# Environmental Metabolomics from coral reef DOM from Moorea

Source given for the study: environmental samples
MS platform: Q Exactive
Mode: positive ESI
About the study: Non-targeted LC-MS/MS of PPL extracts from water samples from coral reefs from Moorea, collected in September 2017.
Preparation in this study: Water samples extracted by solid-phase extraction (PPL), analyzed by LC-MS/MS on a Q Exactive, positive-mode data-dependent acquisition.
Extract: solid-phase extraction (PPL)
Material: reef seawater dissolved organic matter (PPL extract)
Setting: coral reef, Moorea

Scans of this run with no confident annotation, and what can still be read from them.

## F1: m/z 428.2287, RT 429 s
[95.0493:34.3] C6H7O+
[95.0857:40.1] C7H11+
[109.0649:32.1] C7H9O+
[123.0806:32.1] C8H11O+
[159.0812:31.1] C11H11O+
[191.1071:34.5] C12H15O2+
[255.1378:38.7]
[269.1534:34.5] C18H21O2+ (loss of C3H13NO6)
[283.1335:35.9] C18H19O3+ (loss of C3H15NO5)
[287.1280:33.7]
[287.1644:38.2] C18H23O3+ (loss of C3H11NO5)
[291.1228:37.4]
[297.1484:36.4] C19H21O3+ (loss of C2H13NO5)
[301.1438:43.8] C18H21O4+ (loss of C3H13NO4)
[305.1390:31.5]
[315.1592:63.4] C19H23O4+ (loss of C2H11NO4)
[319.1171:32.0]
[319.1542:40.9] C18H23O5+ (loss of C3H11NO3)
[329.1388:36.1] C19H21O5+ (loss of C2H13NO3)
[329.1753:46.6] C20H25O4+ (loss of CH9NO4)
[333.1325:33.4] C18H21O6+ (loss of C3H13NO2)
[333.1699:59.6] C19H25O5+ (loss of C2H9NO3)
[343.1550:52.8] C20H23O5+ (loss of CH11NO3)
[347.1500:31.4] C19H23O6+ (loss of C2H11NO2)
[347.1866:72.8] C20H27O5+ (loss of CH7NO3)
[351.1815:33.6] C19H27O6+ (loss of C2H7NO2)
[361.1265:49.7]
[361.1659:87.4] C20H25O6+ (loss of CH9NO2)
[365.1576:46.5]
[365.1978:36.5] C20H29O6+ (loss of CH5NO2)
[375.1811:69.8] C21H27O6+ (loss of 2 H2O + NH3)
[379.1344:70.2]
[379.1808:81.6]
[393.1458:66.8]
[393.1957:100.0]
[411.2032:37.8] C21H31O8+ (loss of NH3)
Annotation: Ion C21H34NO8+, likely [M+NH4]+ of C21H30O8; structure open.

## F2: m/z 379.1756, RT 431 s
[93.0702:15.7] C7H9+
[107.0857:15.7] C8H11+
[109.0651:14.4] C7H9O+
[119.0859:18.3] C9H11+
[123.0808:14.5] C8H11O+
[133.1016:13.9] C10H13+
[135.0806:15.9] C9H11O+
[143.0860:15.0] C11H11+
[145.1017:13.5] C11H13+
[149.0967:14.7] C10H13O+
[157.1015:17.5] C12H13+
[161.0966:14.2] C11H13O+
[171.1172:15.6] C13H15+
[173.0968:16.1] C12H13O+
[213.1287:15.1]
[227.1079:15.3] C15H15O2+ (loss of C5H12O5)
[231.1384:14.8] C15H19O2+ (loss of C5H8O5)
[241.1223:21.1] C16H17O2+ (loss of C4H10O5)
[255.1390:24.1] C17H19O2+ (loss of C3H8O5)
[259.1334:17.8] C16H19O3+ (loss of C4H8O4)
[269.1538:19.3] C18H21O2+ (loss of C2H6O5)
[273.1490:14.6] C17H21O3+ (loss of C3H6O4)
[283.1337:23.1] C18H19O3+ (loss of C2H8O4)
[283.1698:14.6] C19H23O2+ (loss of CH4O5)
[287.1648:17.4] C18H23O3+ (loss of C2H4O4)
[301.1437:22.1] C18H21O4+ (loss of C2H6O3)
[315.1598:22.1] C19H23O4+ (loss of CH2O2 + H2O)
[319.1551:30.4] C18H23O5+ (loss of C2H4O2)
[329.1387:17.6] C19H21O5+ (loss of CH6O2)
[333.1684:19.6]
[343.1538:16.4] C20H23O5+ (loss of 2 H2O)
[343.1909:17.4]
[347.1500:21.5] C19H23O6+ (loss of CH4O)
[361.1628:32.9]
[361.2019:16.3]
[379.1743:100.0] precursor
Annotation: Ion C20H27O7+, likely [M+H]+ of C20H26O7; structure open.

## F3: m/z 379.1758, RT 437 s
[107.0860:19.2] C8H11+
[109.0650:14.4] C7H9O+
[123.0806:16.1] C8H11O+
[131.0856:13.9] C10H11+
[133.1016:15.3] C10H13+
[135.0809:14.0] C9H11O+
[145.1014:18.1] C11H13+
[157.1016:14.0] C12H13+
[159.1172:15.4] C12H15+
[161.0962:17.0] C11H13O+
[163.0757:14.3] C10H11O2+
[171.1172:13.1] C13H15+
[173.0969:14.5] C12H13O+
[185.0967:13.0] C13H13O+ (loss of C7H14O6)
[197.1333:13.6] C15H17+ (loss of C5H10O7)
[199.1120:15.9] C14H15O+ (loss of C6H12O6)
[213.1284:17.9] C15H17O+ (loss of C5H10O6)
[229.1227:14.1] C15H17O2+ (loss of C5H10O5)
[231.1380:13.1] C15H19O2+ (loss of C5H8O5)
[241.1220:22.4] C16H17O2+ (loss of C4H10O5)
[255.1383:21.9] C17H19O2+ (loss of C3H8O5)
[269.1544:22.8] C18H21O2+ (loss of C2H6O5)
[273.1486:13.2] C17H21O3+ (loss of C3H6O4)
[283.1334:21.4] C18H19O3+ (loss of C2H8O4)
[287.1654:14.8] C18H23O3+ (loss of C2H4O4)
[297.1493:15.8] C19H21O3+ (loss of CH6O4)
[301.1436:21.0] C18H21O4+ (loss of C2H6O3)
[301.1799:14.0] C19H25O3+ (loss of CH2O4)
[315.1591:25.9] C19H23O4+ (loss of CH2O2 + H2O)
[319.1548:20.5] C18H23O5+ (loss of C2H4O2)
[329.1382:15.0] C19H21O5+ (loss of CH6O2)
[343.1905:17.9]
[347.1494:25.9] C19H23O6+ (loss of CH4O)
[361.1622:35.2]
[361.2012:16.6]
[379.1741:100.0] precursor
Annotation: Ion C20H27O7+, likely [M+H]+ of C20H26O7; structure open.

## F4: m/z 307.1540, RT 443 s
[93.0701:14.4] C7H9+
[95.0857:16.7] C7H11+
[105.0702:14.4] C8H9+
[107.0496:15.7] C7H7O+
[107.0858:17.4] C8H11+
[109.0651:14.9] C7H9O+ (loss of C10H14O4)
[109.1015:14.3] C8H13+ (loss of C9H10O5)
[119.0860:21.3] C9H11+ (loss of C8H12O5)
[121.0649:16.4] C8H9O+ (loss of C9H14O4)
[121.1014:32.1] C9H13+ (loss of C8H10O5)
[123.0808:14.6] C8H11O+ (loss of C9H12O4)
[131.0858:17.1] C10H11+ (loss of C7H12O5)
[135.0444:14.0] C8H7O2+ (loss of C9H16O3)
[139.1121:14.0] C9H15O+ (loss of C8H8O4)
[145.1015:22.2] C11H13+ (loss of C6H10O5)
[151.0758:15.1] C9H11O2+ (loss of C8H12O3)
[159.0810:16.8] C11H11O+ (loss of C6H12O4)
[159.1173:20.6] C12H15+ (loss of C5H8O5)
[173.0960:16.9] C12H13O+ (loss of C5H10O4)
[173.1331:20.9] C13H17+ (loss of C4H6O5)
[187.1118:23.3] C13H15O+ (loss of C4H8O4)
[201.0916:15.3] C13H13O2+ (loss of C4H10O3)
[201.1274:25.8] C14H17O+ (loss of C3H6O4)
[205.1227:14.0] C13H17O2+ (loss of C4H6O3)
[211.1128:14.4] C15H15O+ (loss of C2H8O4)
[215.1068:18.6] C14H15O2+ (loss of C3H8O3)
[229.1234:30.2] C15H17O2+ (loss of C2H6O3)
[243.1386:13.7] C16H19O2+ (loss of CH2O2 + H2O)
[247.1331:26.0] C15H19O3+ (loss of C2H4O2)
[261.1483:33.3] C16H21O3+ (loss of CH2O2)
[271.1701:19.7]
[275.0472:17.7]
[275.1282:22.2] C16H19O4+ (loss of CH4O)
[289.1438:34.0] C17H21O4+ (loss of H2O)
[289.1805:35.9]
[307.1534:100.0] precursor
Annotation: Ion C17H23O5+, likely [M+H]+ of C17H22O5; structure open.

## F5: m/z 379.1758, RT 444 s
[93.0699:16.1] C7H9+
[95.0856:14.3] C7H11+
[107.0857:16.3] C8H11+
[109.0649:15.3] C7H9O+
[119.0859:20.3] C9H11+
[121.0648:13.7] C8H9O+
[123.0807:16.5] C8H11O+
[133.1013:18.4] C10H13+
[135.0807:16.4] C9H11O+
[145.1015:16.6] C11H13+
[159.0812:16.7] C11H11O+
[171.1171:19.9] C13H15+
[187.1120:14.9] C13H15O+ (loss of C7H12O6)
[199.1126:16.2] C14H15O+ (loss of C6H12O6)
[215.1075:14.1] C14H15O2+ (loss of C6H12O5)
[227.1076:16.4] C15H15O2+ (loss of C5H12O5)
[241.1226:15.6] C16H17O2+ (loss of C4H10O5)
[245.1174:17.4] C15H17O3+ (loss of C5H10O4)
[255.1386:22.0] C17H19O2+ (loss of C3H8O5)
[259.1334:14.9] C16H19O3+ (loss of C4H8O4)
[269.1172:14.0] C17H17O3+ (loss of C3H10O4)
[269.1543:19.0] C18H21O2+ (loss of C2H6O5)
[273.1486:15.7] C17H21O3+ (loss of C3H6O4)
[287.1635:14.0] C18H23O3+ (loss of C2H4O4)
[301.1443:20.2] C18H21O4+ (loss of C2H6O3)
[301.1796:13.7] C19H25O3+ (loss of CH2O4)
[315.1598:16.2] C19H23O4+ (loss of CH2O2 + H2O)
[319.1548:17.3] C18H23O5+ (loss of C2H4O2)
[329.1372:13.9]
[333.1703:15.9] C19H25O5+ (loss of CH2O2)
[343.1914:21.7]
[347.1485:30.0] C19H23O6+ (loss of CH4O)
[361.1630:31.0]
[361.2023:18.4]
[362.1672:17.9]
[379.1744:100.0] precursor
Annotation: Ion C20H27O7+, likely [M+H]+ of C20H26O7; structure open.

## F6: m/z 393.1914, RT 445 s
[93.0701:15.6] C7H9+
[95.0857:16.5] C7H11+
[107.0856:16.5] C8H11+
[119.0859:23.6] C9H11+
[121.1013:15.1] C9H13+
[133.1017:21.2] C10H13+
[135.0810:25.5] C9H11O+
[143.0859:15.9] C11H11+
[145.1018:18.9] C11H13+
[157.1017:15.0] C12H13+
[159.1172:22.4] C12H15+
[171.1178:20.9] C13H15+
[173.0965:20.2] C12H13O+
[177.0914:15.2] C11H13O2+
[185.0969:18.8] C13H13O+
[189.0915:18.0] C12H13O2+
[199.1129:17.3] C14H15O+ (loss of C7H14O6)
[201.0914:18.6] C13H13O2+ (loss of C8H16O5)
[203.1068:15.1] C13H15O2+ (loss of C8H14O5)
[241.1235:16.7] C16H17O2+ (loss of C5H12O5)
[255.1380:18.9] C17H19O2+ (loss of C4H10O5)
[269.1541:24.1] C18H21O2+ (loss of C3H8O5)
[283.1331:22.6] C18H19O3+ (loss of C3H10O4)
[297.1489:21.8] C19H21O3+ (loss of C2H8O4)
[315.1603:19.0] C19H23O4+ (loss of C2H6O3)
[329.1774:27.7]
[333.1706:23.9] C19H25O5+ (loss of C2H4O2)
[343.1548:24.7] C20H23O5+ (loss of CH6O2)
[347.1843:15.7]
[357.1702:17.9] C21H25O5+ (loss of 2 H2O)
[361.1271:19.7]
[361.1664:19.3] C20H25O6+ (loss of CH4O)
[375.1798:38.4] C21H27O6+ (loss of H2O)
[375.2196:15.3]
[376.1836:16.6]
[393.1905:100.0] precursor
Annotation: Ion C21H29O7+, likely [M+H]+ of C21H28O7; structure open.
Ranked candidates for C21H28O7 [M+H]+: Picrasin G, COC1=C(C)C2(O)CC(=O)OC3CC4C(C)CC(O)C(=O)C4(C)C(C1=O)C32C: 0.07 | COC1C(=O)C=C(C)C2CC3OC(=O)CC4C(C)C(O)C5(O)OCC34C5C21C: 0.03 | not listed: 0.90

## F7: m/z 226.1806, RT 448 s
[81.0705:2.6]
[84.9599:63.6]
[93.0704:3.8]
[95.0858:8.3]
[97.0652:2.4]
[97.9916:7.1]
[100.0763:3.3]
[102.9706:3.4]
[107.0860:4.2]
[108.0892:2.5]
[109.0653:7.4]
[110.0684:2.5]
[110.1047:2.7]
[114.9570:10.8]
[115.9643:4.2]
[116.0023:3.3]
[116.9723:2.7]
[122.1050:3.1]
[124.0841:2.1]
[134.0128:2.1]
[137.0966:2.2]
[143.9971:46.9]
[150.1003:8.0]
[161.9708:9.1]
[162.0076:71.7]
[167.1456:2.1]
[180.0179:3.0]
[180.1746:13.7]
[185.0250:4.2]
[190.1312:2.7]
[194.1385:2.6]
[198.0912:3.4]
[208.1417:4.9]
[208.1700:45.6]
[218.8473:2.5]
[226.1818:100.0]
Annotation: Composition C13H24NO2+; not identified further.

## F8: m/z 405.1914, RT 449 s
[83.0497:7.9] C5H7O+
[95.0861:4.6] C7H11+
[107.0860:8.7] C8H11+
[109.0652:4.8] C7H9O+
[119.0862:8.9] C9H11+
[121.1017:8.6] C9H13+
[123.0812:5.2] C8H11O+
[133.1017:5.1] C10H13+
[135.0813:5.3] C9H11O+
[145.1021:4.5] C11H13+
[157.1017:7.7] C12H13+
[161.0968:8.1] C11H13O+
[165.0917:4.7] C10H13O2+
[175.1127:8.7] C12H15O+
[183.1179:4.7] C14H15+
[185.1341:9.7]
[225.1288:7.4]
[229.1238:4.8]
[267.1389:10.2] C18H19O2+ (loss of C4H10O5)
[281.1545:8.7] C19H21O2+ (loss of C3H8O5)
[285.1491:5.1] C18H21O3+ (loss of C4H8O4)
[299.1310:7.0]
[299.1670:10.3]
[309.1482:8.0] C20H21O3+ (loss of C2H8O4)
[313.1429:5.0] C19H21O4+ (loss of C3H8O3)
[327.1614:10.2]
[341.1777:9.1]
[355.1558:4.8] C21H23O5+ (loss of CH6O2)
[369.1707:8.1] C22H25O5+ (loss of 2 H2O)
[369.2098:4.8]
[373.1257:4.4]
[373.1658:9.0] C21H25O6+ (loss of CH4O)
[373.2096:4.8]
[387.1395:4.9]
[387.1812:14.8] C22H27O6+ (loss of H2O)
[405.1909:100.0] precursor
Annotation: Ion C22H29O7+, likely [M+H]+ of C22H28O7; structure open.

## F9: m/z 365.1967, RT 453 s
[81.0700:19.8] C6H9+
[95.0856:22.2] C7H11+
[107.0858:25.0] C8H11+
[119.0857:24.7] C9H11+
[131.0858:21.0] C10H11+
[133.1016:22.9] C10H13+
[135.0809:20.7] C9H11O+
[145.1015:21.8] C11H13+
[147.0806:21.5] C10H11O+
[149.0962:19.0] C10H13O+
[157.1012:29.6] C12H13+
[159.1171:25.0] C12H15+
[171.1173:29.0] C13H15+ (loss of C7H14O6)
[185.0967:20.8] C13H13O+ (loss of C7H16O5)
[185.1328:23.5] C14H17+ (loss of C6H12O6)
[187.1118:18.9] C13H15O+ (loss of C7H14O5)
[199.1122:22.6] C14H15O+ (loss of C6H14O5)
[213.1279:19.6] C15H17O+ (loss of C5H12O5)
[217.1231:24.4] C14H17O2+ (loss of C6H12O4)
[227.1433:23.3] C16H19O+ (loss of C4H10O5)
[243.1387:20.7] C16H19O2+ (loss of C4H10O4)
[245.1180:24.4] C15H17O3+ (loss of C5H12O3)
[259.1697:19.8] C17H23O2+ (loss of C3H6O4)
[269.1183:21.5] C17H17O3+ (loss of C3H12O3)
[269.1530:28.7] C18H21O2+ (loss of C2H8O4)
[283.1697:21.8] C19H23O2+ (loss of CH6O4)
[287.1279:23.1] C17H19O4+ (loss of C3H10O2)
[287.1643:35.2] C18H23O3+ (loss of C2H6O3)
[301.1800:35.3] C19H25O3+ (loss of CH2O2 + H2O)
[315.1593:22.9] C19H23O4+ (loss of CH6O2)
[329.1755:37.6] C20H25O4+ (loss of 2 H2O)
[333.1328:38.5]
[333.1707:24.7] C19H25O5+ (loss of CH4O)
[347.1498:26.8]
[347.1848:37.7] C20H27O5+ (loss of H2O)
[365.1963:100.0] precursor
Annotation: Ion C20H29O6+, likely [M+H]+ of C20H28O6; structure open.

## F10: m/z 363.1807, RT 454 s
[105.0700:11.8] C8H9+
[107.0857:14.3] C8H11+
[109.0648:12.3] C7H9O+
[119.0858:15.2] C9H11+
[133.1012:11.2] C10H13+
[135.0808:11.3] C9H11O+
[143.0863:13.9] C11H11+
[145.1015:15.3] C11H13+
[157.1018:14.8] C12H13+
[161.0966:10.9] C11H13O+
[171.1177:10.8] C13H15+ (loss of C7H12O6)
[173.0965:13.5] C12H13O+ (loss of C8H14O5)
[183.1171:12.5] C14H15+ (loss of C6H12O6)
[187.1120:11.9] C13H15O+ (loss of C7H12O5)
[197.0967:10.8] C14H13O+ (loss of C6H14O5)
[197.1331:14.6] C15H17+ (loss of C5H10O6)
[199.1123:10.7] C14H15O+ (loss of C6H12O5)
[211.1486:12.9] C16H19+ (loss of C4H8O6)
[225.1281:15.9] C16H17O+ (loss of C4H10O5)
[243.1382:12.1] C16H19O2+ (loss of C4H8O4)
[253.0969:17.1]
[257.1541:14.2] C17H21O2+ (loss of C3H6O4)
[267.1396:18.3]
[271.1341:12.2] C17H19O3+ (loss of C3H8O3)
[271.1697:14.0] C18H23O2+ (loss of C2H4O4)
[281.0911:20.7]
[281.1550:11.5] C19H21O2+ (loss of CH6O4)
[285.1489:20.7] C18H21O3+ (loss of C2H6O3)
[299.1643:22.9] C19H23O3+ (loss of CH2O2 + H2O)
[313.1152:25.1]
[317.1748:19.7] C19H25O4+ (loss of CH2O2)
[327.1597:14.9] C20H23O4+ (loss of 2 H2O)
[331.1530:13.0]
[345.1697:36.7] C20H25O5+ (loss of H2O)
[345.2074:13.5]
[363.1795:100.0] precursor
Annotation: Ion C20H27O6+, likely [M+H]+ of C20H26O6; structure open.

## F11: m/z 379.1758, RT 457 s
[93.0701:14.2] C7H9+
[95.0857:16.1] C7H11+
[107.0857:13.2] C8H11+
[121.1015:14.3] C9H13+
[133.1016:13.5] C10H13+
[143.0860:15.6] C11H11+
[145.1011:17.0] C11H13+
[157.1016:13.8] C12H13+
[161.0961:13.3] C11H13O+
[171.1174:17.4] C13H15+
[173.0966:14.9] C12H13O+
[183.1169:12.7] C14H15+ (loss of C6H12O7)
[197.1322:13.7] C15H17+ (loss of C5H10O7)
[199.1117:14.8] C14H15O+ (loss of C6H12O6)
[203.1069:13.0] C13H15O2+ (loss of C7H12O5)
[213.1285:13.0] C15H17O+ (loss of C5H10O6)
[227.1076:15.0] C15H15O2+ (loss of C5H12O5)
[241.1227:17.2] C16H17O2+ (loss of C4H10O5)
[255.1375:23.7] C17H19O2+ (loss of C3H8O5)
[269.1542:15.0] C18H21O2+ (loss of C2H6O5)
[273.1495:15.8] C17H21O3+ (loss of C3H6O4)
[287.1279:12.9] C17H19O4+ (loss of C3H8O3)
[301.1430:20.1] C18H21O4+ (loss of C2H6O3)
[301.1793:15.1] C19H25O3+ (loss of CH2O4)
[315.1601:24.4] C19H23O4+ (loss of CH2O2 + H2O)
[319.1556:15.2] C18H23O5+ (loss of C2H4O2)
[329.1389:13.2] C19H21O5+ (loss of CH6O2)
[329.1758:14.3]
[333.1686:15.0]
[343.1537:13.1] C20H23O5+ (loss of 2 H2O)
[343.1918:16.1]
[347.1488:18.5] C19H23O6+ (loss of CH4O)
[361.1609:20.9]
[361.2062:19.7]
[362.1675:15.4]
[379.1738:100.0] precursor
Annotation: Ion C20H27O7+, likely [M+H]+ of C20H26O7; structure open.

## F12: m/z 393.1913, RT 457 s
[81.0702:14.2] C6H9+
[93.0700:21.2] C7H9+
[105.0701:15.0] C8H9+
[107.0857:19.2] C8H11+
[109.0648:19.4] C7H9O+
[111.0808:15.5] C7H11O+
[119.0857:19.2] C9H11+
[121.1015:16.4] C9H13+
[133.1013:18.3] C10H13+
[143.0860:14.2] C11H11+
[145.1015:17.2] C11H13+
[147.0807:16.8] C10H11O+
[157.1013:16.9] C12H13+
[171.1172:15.9] C13H15+
[173.0965:14.2] C12H13O+
[187.1123:15.5] C13H15O+
[189.0914:15.4] C12H13O2+
[199.1119:15.7] C14H15O+ (loss of C7H14O6)
[213.1278:14.2] C15H17O+ (loss of C6H12O6)
[237.1289:14.0]
[255.1376:22.5] C17H19O2+ (loss of C4H10O5)
[269.1540:18.4] C18H21O2+ (loss of C3H8O5)
[283.1684:17.3]
[287.1642:17.5] C18H23O3+ (loss of C3H6O4)
[297.1480:21.9] C19H21O3+ (loss of C2H8O4)
[301.1438:17.0] C18H21O4+ (loss of C3H8O3)
[315.1605:25.6] C19H23O4+ (loss of C2H6O3)
[329.1750:22.3] C20H25O4+ (loss of CH2O2 + H2O)
[343.1546:18.8] C20H23O5+ (loss of CH6O2)
[347.1861:15.4] C20H27O5+ (loss of CH2O2)
[357.1693:21.3] C21H25O5+ (loss of 2 H2O)
[361.1644:35.9] C20H25O6+ (loss of CH4O)
[375.1776:28.6]
[375.2185:18.4]
[376.1816:20.0]
[393.1897:100.0] precursor
Annotation: Ion C21H29O7+, likely [M+H]+ of C21H28O7; structure open.

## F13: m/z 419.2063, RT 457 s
[81.0702:8.3] C6H9+
[83.0495:15.3] C5H7O+
[95.0492:7.4] C6H7O+
[105.0701:12.3] C8H9+
[107.0857:18.4] C8H11+
[109.0650:14.7] C7H9O+
[109.1017:7.9] C8H13+
[119.0859:15.6] C9H11+
[121.0647:7.0] C8H9O+
[121.1011:8.5] C9H13+
[123.0807:14.3] C8H11O+
[133.1014:15.0] C10H13+
[135.0807:7.3] C9H11O+
[145.1013:17.4] C11H13+
[147.1169:7.7] C11H15+
[149.0968:7.6] C10H13O+
[157.1014:15.5] C12H13+
[159.1177:6.6] C12H15+
[169.1019:13.6] C13H13+
[171.1170:6.6] C13H15+
[173.0965:8.7] C12H13O+
[199.1125:12.8] C14H15O+
[211.1126:7.3] C15H15O+
[213.1288:8.4]
[225.1281:15.2] C16H17O+ (loss of C7H14O6)
[257.1542:7.7] C17H21O2+ (loss of C6H10O5)
[269.1554:6.5]
[327.1595:6.9] C20H23O4+ (loss of C3H8O3)
[341.1752:15.3] C21H25O4+ (loss of C2H6O3)
[355.1897:12.6] C22H27O4+ (loss of CH2O2 + H2O)
[359.1862:8.3] C21H27O5+ (loss of C2H4O2)
[383.2238:12.9]
[387.1424:15.9]
[387.1811:15.9] C22H27O6+ (loss of CH4O)
[401.1960:15.7] C23H29O6+ (loss of H2O)
[419.2077:100.0] precursor
Annotation: Tentative composition C23H31O7+.

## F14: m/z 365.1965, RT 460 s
[93.0700:21.9] C7H9+
[95.0857:23.4] C7H11+
[105.0701:24.9] C8H9+
[107.0857:25.3] C8H11+
[109.0649:26.3] C7H9O+
[119.0859:26.5] C9H11+
[121.1013:26.4] C9H13+
[131.0859:23.5] C10H11+
[133.1010:30.1] C10H13+
[135.0807:21.7] C9H11O+
[143.0862:21.0] C11H11+
[145.1013:27.1] C11H13+
[157.1022:29.3] C12H13+
[159.1172:21.2] C12H15+
[161.0965:21.1] C11H13O+
[171.1175:30.0] C13H15+ (loss of C7H14O6)
[185.0966:24.8] C13H13O+ (loss of C7H16O5)
[199.1124:24.3] C14H15O+ (loss of C6H14O5)
[203.1071:23.5] C13H15O2+ (loss of C7H14O4)
[213.1283:28.7] C15H17O+ (loss of C5H12O5)
[241.1593:24.5] C17H21O+ (loss of C3H8O5)
[259.1693:24.1] C17H23O2+ (loss of C3H6O4)
[269.1539:22.2] C18H21O2+ (loss of C2H8O4)
[273.1127:21.6]
[273.1487:29.3] C17H21O3+ (loss of C3H8O3)
[287.1653:30.1] C18H23O3+ (loss of C2H6O3)
[289.1426:26.8]
[301.1803:37.2] C19H25O3+ (loss of CH2O2 + H2O)
[305.1759:25.2] C18H25O4+ (loss of C2H4O2)
[315.1591:28.0] C19H23O4+ (loss of CH6O2)
[329.1755:33.2] C20H25O4+ (loss of 2 H2O)
[333.1343:34.3]
[333.1704:24.3] C19H25O5+ (loss of CH4O)
[347.1489:24.7]
[347.1861:47.8] C20H27O5+ (loss of H2O)
[365.1958:100.0] precursor
Annotation: Ion C20H29O6+, likely [M+H]+ of C20H28O6; structure open.

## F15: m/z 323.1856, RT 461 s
[95.0857:10.3] C7H11+
[105.0700:9.0] C8H9+
[109.0648:14.7] C7H9O+
[109.1012:9.8] C8H13+
[119.0861:12.6] C9H11+
[121.1014:9.6] C9H13+
[123.0805:10.8] C8H11O+
[133.1011:11.2] C10H13+ (loss of C8H14O5)
[135.0806:9.6] C9H11O+ (loss of C9H16O4)
[143.0858:9.3] C11H11+ (loss of C7H16O5)
[145.1013:9.8] C11H13+ (loss of C7H14O5)
[159.1176:11.3] C12H15+ (loss of C6H12O5)
[161.0964:9.8] C11H13O+ (loss of C7H14O4)
[171.1171:10.2] C13H15+ (loss of C5H12O5)
[175.1119:12.3] C12H15O+ (loss of C6H12O4)
[187.1129:9.3] C13H15O+ (loss of C5H12O4)
[189.0915:9.3] C12H13O2+ (loss of C6H14O3)
[199.1114:12.5]
[203.1069:14.7] C13H15O2+ (loss of C5H12O3)
[213.1278:8.6] C15H17O+ (loss of C3H10O4)
[217.1232:10.5] C14H17O2+ (loss of C4H10O3)
[231.1020:9.4]
[231.1372:11.5]
[233.1546:14.8] C15H21O2+ (loss of C3H6O3)
[245.1172:13.3] C15H17O3+ (loss of C3H10O2)
[245.1538:12.6] C16H21O2+ (loss of C2H6O3)
[259.1694:11.3] C17H23O2+ (loss of CH2O2 + H2O)
[261.1846:28.1] C17H25O2+ (loss of CH2O3)
[263.1647:10.5] C16H23O3+ (loss of C2H4O2)
[277.1797:9.3] C17H25O3+ (loss of CH2O2)
[287.1646:14.5] C18H23O3+ (loss of 2 H2O)
[291.1218:10.1]
[291.1601:13.6] C17H23O4+ (loss of CH4O)
[291.2151:100.0]
[305.1747:21.8] C18H25O4+ (loss of H2O)
[323.1831:28.8] precursor
Annotation: Composition C18H27O5+; not identified further.
